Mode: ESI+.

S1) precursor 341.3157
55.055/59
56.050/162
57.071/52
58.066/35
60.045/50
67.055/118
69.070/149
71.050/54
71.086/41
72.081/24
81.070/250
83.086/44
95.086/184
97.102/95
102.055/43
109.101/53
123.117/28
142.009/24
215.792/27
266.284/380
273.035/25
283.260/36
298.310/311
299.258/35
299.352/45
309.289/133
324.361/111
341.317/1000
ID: Tentative composition C20H41N2O2+. Confidence 0.53. Eluted at 5.3 min.
Peaks:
- 55.055 C4H7+
- 56.050 C3H6N+
- 57.071 C4H9+
- 58.066 C3H8N+
- 60.045 C2H6NO+
- 67.055 C5H7+
- 69.070 C5H9+
- 71.050 C4H7O+
- 71.086 C5H11+
- 72.081 C4H10N+
- 81.070 C6H9+
- 83.086 C6H11+
- 95.086 C7H11+
- 97.102 C7H13+
- 102.055 C4H8NO2+
- 109.101 C8H13+
- 123.117 C9H15+
- 266.284 C18H36N+ (loss of C2H5NO2)
- 298.310 C19H40NO+ (loss of HNCO)
- 341.317 C20H41N2O2+ (precursor)

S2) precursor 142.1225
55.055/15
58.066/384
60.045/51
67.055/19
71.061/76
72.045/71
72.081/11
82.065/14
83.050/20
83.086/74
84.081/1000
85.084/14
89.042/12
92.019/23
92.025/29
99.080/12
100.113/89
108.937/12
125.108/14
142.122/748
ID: Ion C8H16NO+, likely [M+H]+ of C8H15NO; structure open. Confidence 0.72. Eluted at 5.6 min.
Peaks:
- 58.066 C3H8N+ (loss of C5H8O)
- 60.045 C2H6NO+ (loss of C6H10)
- 72.045 C3H6NO+ (loss of C5H10)
- 83.086 C6H11+ (loss of C2H5NO)
- 84.081 C5H10N+ (loss of C3H6O)
- 100.113 C6H14N+ (loss of C2H2O)
- 142.122 C8H16NO+ (precursor)

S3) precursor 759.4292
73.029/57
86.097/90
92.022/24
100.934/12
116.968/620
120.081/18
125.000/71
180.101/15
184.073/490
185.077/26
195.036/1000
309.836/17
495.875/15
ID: By mass alone: 86.097 C5H12N+, 73.029 C3H5O2+. No formula scored well. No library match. Eluted at 7.2 min.

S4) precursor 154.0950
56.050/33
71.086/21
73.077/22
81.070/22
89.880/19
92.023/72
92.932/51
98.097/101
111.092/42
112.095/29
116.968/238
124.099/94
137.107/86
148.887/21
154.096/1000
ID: By mass alone: 56.050 C3H6N+. No formula scored well. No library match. Eluted at 10.1 min.

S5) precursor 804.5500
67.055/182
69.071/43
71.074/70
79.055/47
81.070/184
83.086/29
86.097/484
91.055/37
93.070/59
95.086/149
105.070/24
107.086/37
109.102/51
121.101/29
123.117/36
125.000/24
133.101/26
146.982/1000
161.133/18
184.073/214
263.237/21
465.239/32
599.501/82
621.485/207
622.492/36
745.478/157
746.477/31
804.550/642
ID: Tentative composition C44H80NNaO8P+. Likely class: Glycerophospholipids. Confidence 0.88. Eluted at 12.3 min.
Peaks:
- 67.055 C5H7+
- 69.071 C5H9+
- 79.055 C6H7+
- 81.070 C6H9+
- 86.097 C5H12N+
- 93.070 C7H9+
- 95.086 C7H11+
- 109.102 C8H13+
- 146.982 C2H5NaO4P+
- 599.501 C37H68NaO4+
- 745.478 C41H71NaO8P+ (loss of C3H9N)
- 804.550 C44H80NNaO8P+ (precursor)

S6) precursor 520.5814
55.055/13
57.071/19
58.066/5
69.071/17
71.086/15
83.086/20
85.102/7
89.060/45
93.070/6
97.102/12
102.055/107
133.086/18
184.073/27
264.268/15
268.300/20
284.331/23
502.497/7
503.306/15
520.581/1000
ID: By mass alone: 133.086 C6H13O3+, 102.055 C4H8NO2+, 97.102 C7H13+, 93.070 C7H9+, 89.060 C4H9O2+, 85.102 C6H13+, 83.086 C6H11+, 71.086 C5H11+, 69.071 C5H9+, 57.071 C4H9+. No formula scored well. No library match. Eluted at 15.2 min.

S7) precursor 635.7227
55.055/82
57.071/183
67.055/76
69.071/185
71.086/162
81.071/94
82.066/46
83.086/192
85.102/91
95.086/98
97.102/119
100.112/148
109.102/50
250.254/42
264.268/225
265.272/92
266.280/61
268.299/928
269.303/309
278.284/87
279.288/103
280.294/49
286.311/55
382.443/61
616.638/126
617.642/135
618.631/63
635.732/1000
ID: By mass alone: 109.102 C8H13+, 100.112 C6H14N+, 97.102 C7H13+, 95.086 C7H11+, 85.102 C6H13+, 83.086 C6H11+, 69.071 C5H9+. No formula scored well. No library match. Eluted at 17.0 min.

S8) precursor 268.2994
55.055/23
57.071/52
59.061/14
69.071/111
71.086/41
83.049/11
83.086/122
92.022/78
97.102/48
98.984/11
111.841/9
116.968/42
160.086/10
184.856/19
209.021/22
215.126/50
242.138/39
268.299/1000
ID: Composition C18H38N+; not identified further. Likely class: Harmala alkaloids. A better scan would help confirm this. Confidence 0.96. Eluted at 17.5 min.
Peaks:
- 55.055 C4H7+
- 57.071 C4H9+
- 69.071 C5H9+
- 71.086 C5H11+
- 83.086 C6H11+
- 97.102 C7H13+
- 268.299 C18H38N+ (precursor)

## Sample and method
Organism: Homo sapiens
Acquired on: Q-Exactive MS
Study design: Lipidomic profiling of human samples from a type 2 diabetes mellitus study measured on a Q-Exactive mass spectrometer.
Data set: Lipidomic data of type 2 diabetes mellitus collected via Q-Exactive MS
